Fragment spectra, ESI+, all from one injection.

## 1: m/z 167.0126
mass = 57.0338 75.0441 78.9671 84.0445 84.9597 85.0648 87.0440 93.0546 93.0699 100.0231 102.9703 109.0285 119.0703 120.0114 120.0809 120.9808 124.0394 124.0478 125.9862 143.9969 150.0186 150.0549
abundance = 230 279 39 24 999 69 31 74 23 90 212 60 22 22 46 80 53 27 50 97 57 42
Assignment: Likely inorganic or metal-containing ion. A better scan would help confirm this. (p = 0.78). Elutes at 0.5 min.

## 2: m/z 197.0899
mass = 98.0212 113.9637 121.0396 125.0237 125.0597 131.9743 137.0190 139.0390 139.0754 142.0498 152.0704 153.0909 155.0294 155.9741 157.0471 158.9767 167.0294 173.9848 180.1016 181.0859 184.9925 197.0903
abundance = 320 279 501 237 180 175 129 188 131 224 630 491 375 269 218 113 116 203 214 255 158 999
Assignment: The ion is C7H14N2NaO3+. This ion alone may not settle the call. Much of the strong signal is not assigned to this ion. Elutes at 0.5 min.

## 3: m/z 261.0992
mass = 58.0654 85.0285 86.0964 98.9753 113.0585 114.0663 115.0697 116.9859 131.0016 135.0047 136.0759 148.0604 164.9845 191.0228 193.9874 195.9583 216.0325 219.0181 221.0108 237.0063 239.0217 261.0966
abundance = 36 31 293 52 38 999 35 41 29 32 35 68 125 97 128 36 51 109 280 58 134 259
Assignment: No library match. Formula: undetermined. Fragments with one fitting formula: 114.0663 C4H8N3O+, 86.0964 C5H12N+. Often a marker: 86.0964 (leucine or isoleucine immonium); isomers are possible. Elutes at 0.6 min.

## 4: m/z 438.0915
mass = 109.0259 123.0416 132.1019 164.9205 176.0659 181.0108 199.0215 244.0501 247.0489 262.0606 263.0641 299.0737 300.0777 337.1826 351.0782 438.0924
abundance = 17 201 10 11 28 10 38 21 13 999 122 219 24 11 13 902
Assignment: Ion formula probably C18H22ClNNaO8+. This ion alone may not settle the call. (p = 0.68). Elutes at 0.6 min.
Annotated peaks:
- 123.0416 C5H8NaO2+
- 262.0606 C12H14ClNNaO2+
- 299.0737 C11H16NaO8+
- 438.0924 C18H22ClNNaO8+ precursor

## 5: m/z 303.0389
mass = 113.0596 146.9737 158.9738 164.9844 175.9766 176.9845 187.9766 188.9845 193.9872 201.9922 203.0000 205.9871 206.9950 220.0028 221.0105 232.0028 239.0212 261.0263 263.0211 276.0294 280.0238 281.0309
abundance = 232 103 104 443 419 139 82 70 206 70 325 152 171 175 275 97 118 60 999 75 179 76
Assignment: Likely iron adduct ion: FeC10H17NO6+. (p = 0.80). Elutes at 0.6 min.

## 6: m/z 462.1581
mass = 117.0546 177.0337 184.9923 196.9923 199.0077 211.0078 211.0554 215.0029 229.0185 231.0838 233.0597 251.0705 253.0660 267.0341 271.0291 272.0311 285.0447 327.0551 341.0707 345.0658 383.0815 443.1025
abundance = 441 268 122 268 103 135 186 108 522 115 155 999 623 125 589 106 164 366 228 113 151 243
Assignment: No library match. Formula: undetermined. Fragments with one fitting formula: 117.0546 C5H9O3+. Elutes at 0.6 min.

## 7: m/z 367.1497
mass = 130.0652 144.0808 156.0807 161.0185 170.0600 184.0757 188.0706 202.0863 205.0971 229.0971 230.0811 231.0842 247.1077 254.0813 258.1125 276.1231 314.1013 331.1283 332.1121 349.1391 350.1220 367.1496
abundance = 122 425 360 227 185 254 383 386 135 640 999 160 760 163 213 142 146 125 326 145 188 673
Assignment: Likely 1-beta-D-Glucopyranosyl-L-tryptophan, NC(Cc1cn(C2OC(CO)C(O)C(O)C2O)c2ccccc12)C(=O)O or a close isomer (C17H22N2O7, [M+H]+). (p = 0.75). Elutes at 0.7 min.
Annotated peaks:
- 130.0652 C9H8N+
- 144.0808 C10H10N+
- 156.0807 C11H10N+
- 161.0185 C4H5N2O5+
- 170.0600 C11H8NO+
- 184.0757 C12H10NO+
- 188.0706 C11H10NO2+
- 202.0863 C12H12NO2+
- 205.0971 C11H13N2O2+
- 229.0971 C13H13N2O2+
- 230.0811 C13H12NO3+
- 247.1077 C13H15N2O3+
- 254.0813 C15H12NO3+
- 258.1125 C15H16NO3+
- 276.1231 C15H18NO4+ (loss of C2H5NO3)
- 314.1013 C17H16NO5+ (loss of 2 H2O + NH3)
- 331.1283 C17H19N2O5+ (loss of 2 H2O)
- 332.1121 C17H18NO6+ (loss of H2O + NH3)
- 349.1391 C17H21N2O6+ (loss of H2O)
- 367.1496 C17H23N2O7+ precursor
Structure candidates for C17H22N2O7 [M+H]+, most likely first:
- Tryptophan 2-C-mannoside, NC(Cc1c(C2OC(CO)C(O)C(O)C2O)[nH]c2ccccc12)C(=O)O: 30%
- O=C(O)C1Cc2c([nH]c3ccccc23)C(C(O)C(O)C(O)C(O)CO)N1: 12%
- 1-beta-D-Glucopyranosyl-L-tryptophan, NC(Cc1cn(C2OC(CO)C(O)C(O)C2O)c2ccccc12)C(=O)O: 10%
- other: 48%

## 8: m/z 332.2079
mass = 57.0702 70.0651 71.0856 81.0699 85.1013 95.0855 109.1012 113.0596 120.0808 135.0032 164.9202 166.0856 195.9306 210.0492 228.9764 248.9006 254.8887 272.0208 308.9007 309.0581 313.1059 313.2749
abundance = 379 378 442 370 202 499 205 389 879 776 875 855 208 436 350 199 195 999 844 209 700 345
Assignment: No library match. Formula: undetermined. Fragments with one fitting formula: 120.0808 C8H10N+, 113.0596 C6H9O2+, 109.1012 C8H13+, 95.0855 C7H11+, 85.1013 C6H13+, 81.0699 C6H9+, 71.0856 C5H11+, 70.0651 C4H8N+, 57.0702 C4H9+. Often a marker: 120.0808 (phenylalanine immonium), 70.0651 (proline immonium); isomers are possible. Elutes at 0.7 min.

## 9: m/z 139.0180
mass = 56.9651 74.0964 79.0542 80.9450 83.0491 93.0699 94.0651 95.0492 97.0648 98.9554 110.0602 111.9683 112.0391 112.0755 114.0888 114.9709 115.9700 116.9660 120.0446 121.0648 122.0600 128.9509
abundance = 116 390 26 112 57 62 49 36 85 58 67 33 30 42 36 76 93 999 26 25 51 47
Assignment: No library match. Formula: undetermined. Elutes at 0.8 min.

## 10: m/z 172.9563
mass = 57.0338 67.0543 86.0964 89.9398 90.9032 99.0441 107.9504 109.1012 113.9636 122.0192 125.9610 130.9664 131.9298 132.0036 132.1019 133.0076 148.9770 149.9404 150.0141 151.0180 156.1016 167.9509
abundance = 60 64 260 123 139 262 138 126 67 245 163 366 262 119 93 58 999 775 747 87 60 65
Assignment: Likely inorganic or metal-containing ion. (p = 0.80). Elutes at 0.8 min.

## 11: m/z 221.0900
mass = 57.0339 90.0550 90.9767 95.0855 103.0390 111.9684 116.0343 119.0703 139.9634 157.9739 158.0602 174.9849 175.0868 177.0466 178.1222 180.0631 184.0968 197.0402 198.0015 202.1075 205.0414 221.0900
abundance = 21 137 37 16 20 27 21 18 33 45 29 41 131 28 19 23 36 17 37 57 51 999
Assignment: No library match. Formula: undetermined. Fragments with one fitting formula: 119.0703 C5H11O3+, 116.0343 C4H6NO3+, 103.0390 C4H7O3+, 95.0855 C7H11+, 90.0550 C3H8NO2+, 57.0339 C3H5O+. Elutes at 0.8 min.

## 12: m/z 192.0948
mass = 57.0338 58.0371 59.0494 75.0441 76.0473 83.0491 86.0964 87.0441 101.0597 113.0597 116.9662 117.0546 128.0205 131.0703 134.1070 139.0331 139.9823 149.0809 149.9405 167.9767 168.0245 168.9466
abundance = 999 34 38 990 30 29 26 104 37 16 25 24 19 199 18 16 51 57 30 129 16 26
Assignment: Ion C8H15O5+, likely [M+H]+ of C8H14O5; structure open. The selected precursor is its M+1 isotope peak. (p = 0.73). Elutes at 0.8 min.

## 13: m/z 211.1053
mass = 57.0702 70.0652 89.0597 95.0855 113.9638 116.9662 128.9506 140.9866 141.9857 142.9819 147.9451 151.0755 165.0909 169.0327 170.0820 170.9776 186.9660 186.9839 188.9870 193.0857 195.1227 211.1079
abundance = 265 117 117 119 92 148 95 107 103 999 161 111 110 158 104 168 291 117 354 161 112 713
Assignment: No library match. Formula: undetermined. Fragments with one fitting formula: 89.0597 C4H9O2+, 70.0652 C4H8N+, 57.0702 C4H9+. Elutes at 0.9 min.

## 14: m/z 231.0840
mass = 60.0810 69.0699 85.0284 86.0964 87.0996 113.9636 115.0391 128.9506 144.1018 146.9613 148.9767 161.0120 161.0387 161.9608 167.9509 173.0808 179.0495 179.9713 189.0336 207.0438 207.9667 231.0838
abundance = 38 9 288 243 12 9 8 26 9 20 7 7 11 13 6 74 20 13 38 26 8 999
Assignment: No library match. Formula: undetermined. Fragments with one fitting formula: 60.0810 C3H10N+. Elutes at 1.1 min.

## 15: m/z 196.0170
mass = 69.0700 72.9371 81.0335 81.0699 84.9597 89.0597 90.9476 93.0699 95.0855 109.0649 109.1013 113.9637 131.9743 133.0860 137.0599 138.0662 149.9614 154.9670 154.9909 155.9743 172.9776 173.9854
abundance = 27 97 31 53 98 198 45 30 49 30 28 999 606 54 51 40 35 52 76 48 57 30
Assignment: Likely iron adduct ion: FeC6H10N3O+. (p = 0.73). Elutes at 1.2 min.

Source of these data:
Organism or sample type: Baboon
Instrument: Q Exactive
Study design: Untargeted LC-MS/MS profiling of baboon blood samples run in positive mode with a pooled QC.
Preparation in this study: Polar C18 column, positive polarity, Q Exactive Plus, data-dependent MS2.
Sample metadata: material: blood; method: Polar C18, positive polarity, Q Exactive Plus, ddMS2
Title: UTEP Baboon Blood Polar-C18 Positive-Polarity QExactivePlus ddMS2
